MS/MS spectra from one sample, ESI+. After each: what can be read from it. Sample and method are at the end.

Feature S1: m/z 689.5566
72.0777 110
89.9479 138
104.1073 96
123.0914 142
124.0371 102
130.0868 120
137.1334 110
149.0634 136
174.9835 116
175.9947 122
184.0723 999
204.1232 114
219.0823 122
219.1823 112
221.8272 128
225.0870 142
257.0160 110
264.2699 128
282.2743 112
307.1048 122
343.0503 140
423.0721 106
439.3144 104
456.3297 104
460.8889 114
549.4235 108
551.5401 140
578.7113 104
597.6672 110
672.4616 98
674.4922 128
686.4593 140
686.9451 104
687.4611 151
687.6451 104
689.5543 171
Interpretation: Low-mass fragments fit 137.1334 C10H17+, 104.1073 C5H14NO+. RT 13.0 min.

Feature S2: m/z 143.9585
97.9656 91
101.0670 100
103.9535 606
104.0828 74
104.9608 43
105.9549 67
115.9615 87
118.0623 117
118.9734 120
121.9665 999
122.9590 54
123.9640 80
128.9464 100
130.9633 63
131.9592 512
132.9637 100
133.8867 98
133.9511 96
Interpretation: Likely inorganic or metal-containing ion. (p = 0.80). RT 14.1 min.

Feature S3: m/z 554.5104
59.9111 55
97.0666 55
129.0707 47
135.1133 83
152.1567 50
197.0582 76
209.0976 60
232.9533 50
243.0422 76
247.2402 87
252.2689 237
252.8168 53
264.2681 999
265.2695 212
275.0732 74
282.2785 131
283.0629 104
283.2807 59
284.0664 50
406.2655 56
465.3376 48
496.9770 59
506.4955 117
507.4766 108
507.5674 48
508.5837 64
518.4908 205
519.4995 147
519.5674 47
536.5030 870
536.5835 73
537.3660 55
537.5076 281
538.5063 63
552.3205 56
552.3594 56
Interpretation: Likely the lipid Cer 34:1;O3 (C34H67NO4, [M+H]+). (p = 0.71). RT 13.0 min.
Peaks:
- 536.5030 C34H66NO3+ (H2O lost)
- 518.4908 C34H64NO2+ (2 H2O lost)
- 507.4766 C33H63O3+ (CH5NO lost)
- 506.4955 C33H64NO2+ (CH4O2 lost)
- 282.2785 C18H36NO+
- 264.2681 C18H34N+
- 252.2689 C17H34N+
- 247.2402 C18H31+
- 129.0707 C10H9+

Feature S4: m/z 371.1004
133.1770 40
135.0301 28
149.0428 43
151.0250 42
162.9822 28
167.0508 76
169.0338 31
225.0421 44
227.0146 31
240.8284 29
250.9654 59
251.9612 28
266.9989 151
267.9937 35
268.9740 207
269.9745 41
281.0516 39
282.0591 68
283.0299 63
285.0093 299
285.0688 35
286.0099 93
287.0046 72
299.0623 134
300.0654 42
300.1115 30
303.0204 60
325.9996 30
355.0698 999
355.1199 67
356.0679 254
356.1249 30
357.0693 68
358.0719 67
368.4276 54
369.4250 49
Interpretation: Likely siloxane background ion. (p = 0.95). RT 14.3 min.

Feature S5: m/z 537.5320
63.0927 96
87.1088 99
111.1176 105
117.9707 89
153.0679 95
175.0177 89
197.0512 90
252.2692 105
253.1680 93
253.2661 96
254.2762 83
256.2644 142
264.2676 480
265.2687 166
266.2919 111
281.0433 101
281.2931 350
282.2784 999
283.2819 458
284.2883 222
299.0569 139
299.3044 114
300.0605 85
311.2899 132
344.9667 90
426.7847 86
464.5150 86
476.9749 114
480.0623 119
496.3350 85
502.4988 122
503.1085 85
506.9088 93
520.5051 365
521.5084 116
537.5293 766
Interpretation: Losses from the precursor: NH3 to 520.5051. Low-mass fragments fit 111.1176 C8H15+. RT 14.3 min.

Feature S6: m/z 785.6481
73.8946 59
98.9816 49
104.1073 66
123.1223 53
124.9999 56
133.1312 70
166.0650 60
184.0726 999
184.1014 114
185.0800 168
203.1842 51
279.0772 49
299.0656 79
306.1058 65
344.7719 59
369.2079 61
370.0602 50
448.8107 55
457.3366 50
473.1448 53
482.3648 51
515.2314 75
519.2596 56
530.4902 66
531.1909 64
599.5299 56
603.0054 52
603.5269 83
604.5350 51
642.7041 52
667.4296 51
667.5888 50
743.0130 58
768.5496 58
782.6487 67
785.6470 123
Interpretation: Likely formula C45H89N2O6P ([M+H]+, ion C45H90N2O6P+). A better scan would help confirm this. (p = 0.71). RT 12.1 min.
Peaks:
- 785.6470 C45H90N2O6P+ (precursor)
- 530.4902 C35H64NO2+
- 482.3648 C24H53NO6P+
- 457.3366 C21H50N2O6P+
- 184.0726 C5H15NO4P+
- 166.0650 C12H8N+
- 124.9999 C2H6O4P+
- 104.1073 C5H14NO+

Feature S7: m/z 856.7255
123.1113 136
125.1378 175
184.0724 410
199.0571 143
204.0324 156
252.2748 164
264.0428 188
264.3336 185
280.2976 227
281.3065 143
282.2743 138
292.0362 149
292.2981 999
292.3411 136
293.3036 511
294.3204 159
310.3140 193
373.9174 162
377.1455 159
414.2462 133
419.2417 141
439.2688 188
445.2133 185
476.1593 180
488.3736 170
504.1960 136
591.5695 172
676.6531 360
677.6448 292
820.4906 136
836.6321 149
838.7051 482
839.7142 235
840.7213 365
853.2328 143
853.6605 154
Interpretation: Losses from the precursor: H2O to 838.7051, C6H12O6 to 676.6531. RT 13.0 min.

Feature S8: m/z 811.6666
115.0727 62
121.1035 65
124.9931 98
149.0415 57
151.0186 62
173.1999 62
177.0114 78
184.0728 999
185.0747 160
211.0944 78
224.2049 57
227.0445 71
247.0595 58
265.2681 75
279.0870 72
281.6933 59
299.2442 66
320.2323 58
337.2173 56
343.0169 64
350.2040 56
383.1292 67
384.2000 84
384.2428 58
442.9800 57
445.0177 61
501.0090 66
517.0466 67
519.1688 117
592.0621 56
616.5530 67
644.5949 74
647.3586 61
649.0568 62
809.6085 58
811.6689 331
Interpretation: A weak lead: SM 42:3;O2, C47H91N2O6P, [M+H]+. A better scan would help confirm this. (p = 0.61). RT 13.8 min.
Peaks:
- 811.6689 C47H92N2O6P+ (precursor)
- 337.2173 C23H29O2+
- 320.2323 C16H35NO3P+
- 184.0728 C5H15NO4P+
- 173.1999 C10H25N2+

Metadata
Source given for the study: mixed oral bacterial isolates
Instrument: maXis
Medium: SHI medium with sucrose
Material: biofilm extract
Data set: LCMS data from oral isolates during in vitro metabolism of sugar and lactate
Tags: oral bacteria
MassIVE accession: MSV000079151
